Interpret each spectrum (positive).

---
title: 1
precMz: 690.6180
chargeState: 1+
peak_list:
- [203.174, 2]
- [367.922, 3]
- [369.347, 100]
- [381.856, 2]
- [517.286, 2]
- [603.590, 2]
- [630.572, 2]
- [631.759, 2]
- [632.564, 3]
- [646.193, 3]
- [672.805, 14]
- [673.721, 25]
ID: Best ion formula, uncertain: C47H80NO2+. Some main peaks are unassigned, so the spectrum may be mixed. It comes off at 28.4 min.

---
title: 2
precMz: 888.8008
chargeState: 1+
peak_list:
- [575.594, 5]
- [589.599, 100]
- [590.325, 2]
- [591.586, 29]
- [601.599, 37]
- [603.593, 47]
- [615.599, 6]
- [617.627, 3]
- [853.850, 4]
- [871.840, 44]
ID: Ion formula C56H106NO6+; adduct and structure open. This scan alone may not settle the call. It comes off at 27.9 min.

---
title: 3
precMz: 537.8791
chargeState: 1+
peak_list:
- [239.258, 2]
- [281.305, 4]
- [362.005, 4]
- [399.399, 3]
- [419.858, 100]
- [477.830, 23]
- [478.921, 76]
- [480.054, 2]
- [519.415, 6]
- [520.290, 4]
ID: Likely inorganic or metal-containing ion. This scan alone may not settle the call. Estimated probability 0.78. It comes off at 28.4 min.

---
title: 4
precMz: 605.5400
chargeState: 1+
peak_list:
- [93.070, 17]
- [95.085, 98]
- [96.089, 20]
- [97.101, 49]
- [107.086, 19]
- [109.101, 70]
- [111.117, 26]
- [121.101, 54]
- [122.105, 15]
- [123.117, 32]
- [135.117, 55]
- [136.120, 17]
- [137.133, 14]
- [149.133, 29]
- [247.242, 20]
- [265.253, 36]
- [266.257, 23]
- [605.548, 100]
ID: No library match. Candidate ion formulas, none certain: C41H69N2O+ (77% of fragment height). Fragments with one fitting formula: 149.133 C11H17+, 137.133 C10H17+, 135.117 C10H15+, 123.117 C9H15+, 121.101 C9H13+, 111.117 C8H15+, 109.101 C8H13+, 107.086 C8H11+, 97.101 C7H13+, 95.085 C7H11+, 93.070 C7H9+. It comes off at 28.3 min.

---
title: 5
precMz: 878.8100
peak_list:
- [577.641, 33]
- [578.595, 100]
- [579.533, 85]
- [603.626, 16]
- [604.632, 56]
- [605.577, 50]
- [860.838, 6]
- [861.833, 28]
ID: Best ion formula, uncertain: C55H106NO6+. The selected precursor is its M+2 isotope peak. It comes off at 28.1 min.

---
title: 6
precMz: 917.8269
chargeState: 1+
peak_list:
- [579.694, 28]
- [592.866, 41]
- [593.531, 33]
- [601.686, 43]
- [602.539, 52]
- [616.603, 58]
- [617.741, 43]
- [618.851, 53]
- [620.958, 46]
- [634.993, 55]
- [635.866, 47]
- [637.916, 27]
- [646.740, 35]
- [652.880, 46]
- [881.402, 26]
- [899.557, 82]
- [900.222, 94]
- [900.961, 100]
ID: Best ion formula, uncertain: C57H109N2O6+. This scan alone may not settle the call. It comes off at 28.2 min.

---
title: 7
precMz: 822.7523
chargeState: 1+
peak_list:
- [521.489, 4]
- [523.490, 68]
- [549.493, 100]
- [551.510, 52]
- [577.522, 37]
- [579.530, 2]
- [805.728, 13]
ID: Ion formula C51H100NO6+; adduct and structure open. It comes off at 27.8 min.

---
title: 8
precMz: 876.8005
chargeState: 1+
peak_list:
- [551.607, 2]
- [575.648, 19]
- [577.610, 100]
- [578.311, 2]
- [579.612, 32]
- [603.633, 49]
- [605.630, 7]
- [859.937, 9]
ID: Best ion formula, uncertain: C55H106NO6+. It comes off at 28.4 min.

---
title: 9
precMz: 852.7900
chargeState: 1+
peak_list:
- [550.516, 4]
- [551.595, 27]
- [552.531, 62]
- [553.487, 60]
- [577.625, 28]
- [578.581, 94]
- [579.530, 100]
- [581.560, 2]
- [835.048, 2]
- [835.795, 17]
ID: Best ion formula, uncertain: C53H104NO6+. The selected precursor is its M+2 isotope peak. It comes off at 28.2 min.

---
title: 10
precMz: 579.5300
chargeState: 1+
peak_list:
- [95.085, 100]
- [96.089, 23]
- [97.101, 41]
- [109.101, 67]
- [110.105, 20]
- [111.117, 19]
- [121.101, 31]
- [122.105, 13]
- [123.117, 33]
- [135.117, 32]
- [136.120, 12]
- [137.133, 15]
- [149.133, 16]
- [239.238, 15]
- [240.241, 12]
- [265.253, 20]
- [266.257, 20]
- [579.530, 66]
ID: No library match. No confident formula. Fragments with one fitting formula: 149.133 C11H17+, 137.133 C10H17+, 135.117 C10H15+, 123.117 C9H15+, 121.101 C9H13+, 111.117 C8H15+, 109.101 C8H13+, 97.101 C7H13+, 95.085 C7H11+. It comes off at 28.2 min.

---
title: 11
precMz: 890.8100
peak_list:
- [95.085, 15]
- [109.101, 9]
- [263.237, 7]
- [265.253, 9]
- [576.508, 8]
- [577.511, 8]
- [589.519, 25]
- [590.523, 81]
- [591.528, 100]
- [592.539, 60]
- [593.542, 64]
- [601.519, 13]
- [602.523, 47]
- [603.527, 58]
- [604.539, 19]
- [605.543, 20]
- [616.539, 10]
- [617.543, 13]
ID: Ion formula C56H106NO6+; adduct and structure open. The selected precursor is its M+2 isotope peak. It comes off at 28.0 min.

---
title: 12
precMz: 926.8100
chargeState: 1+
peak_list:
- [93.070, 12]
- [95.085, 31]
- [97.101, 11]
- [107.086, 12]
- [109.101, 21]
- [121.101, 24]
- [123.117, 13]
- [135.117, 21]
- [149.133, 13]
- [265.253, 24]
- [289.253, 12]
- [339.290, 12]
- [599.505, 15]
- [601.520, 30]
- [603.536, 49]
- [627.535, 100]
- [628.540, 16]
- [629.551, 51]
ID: Best ion formula, uncertain: C59H106NO6+. It comes off at 27.8 min.

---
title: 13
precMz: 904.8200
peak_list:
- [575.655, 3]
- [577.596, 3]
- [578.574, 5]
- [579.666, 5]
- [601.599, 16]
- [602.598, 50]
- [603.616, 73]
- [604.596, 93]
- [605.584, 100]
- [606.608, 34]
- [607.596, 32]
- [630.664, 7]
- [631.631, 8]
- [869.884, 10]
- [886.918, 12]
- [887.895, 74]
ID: Best ion formula, uncertain: C57H108NO6+. The selected precursor is its M+2 isotope peak. It comes off at 28.3 min.

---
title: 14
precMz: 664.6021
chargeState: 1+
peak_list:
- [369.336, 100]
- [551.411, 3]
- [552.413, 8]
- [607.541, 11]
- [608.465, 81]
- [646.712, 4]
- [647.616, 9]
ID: Ion formula C45H78NO2+; adduct and structure open. Another ion of the same compound would help confirm this. It comes off at 28.0 min.

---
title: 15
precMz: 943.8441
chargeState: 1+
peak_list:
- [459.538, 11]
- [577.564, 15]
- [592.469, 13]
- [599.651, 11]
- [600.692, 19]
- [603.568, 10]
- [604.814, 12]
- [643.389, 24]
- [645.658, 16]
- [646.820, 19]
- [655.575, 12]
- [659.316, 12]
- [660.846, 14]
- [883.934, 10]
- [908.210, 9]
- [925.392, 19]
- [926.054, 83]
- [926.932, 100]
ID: Best ion formula, uncertain: C59H111N2O6+. Another ion of the same compound would help confirm this. It comes off at 28.3 min.

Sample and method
Acquired on: LTQ Velos ETD
Run type: pooled QC
Method: LC-MS/MS lipidomics, positive mode
Title: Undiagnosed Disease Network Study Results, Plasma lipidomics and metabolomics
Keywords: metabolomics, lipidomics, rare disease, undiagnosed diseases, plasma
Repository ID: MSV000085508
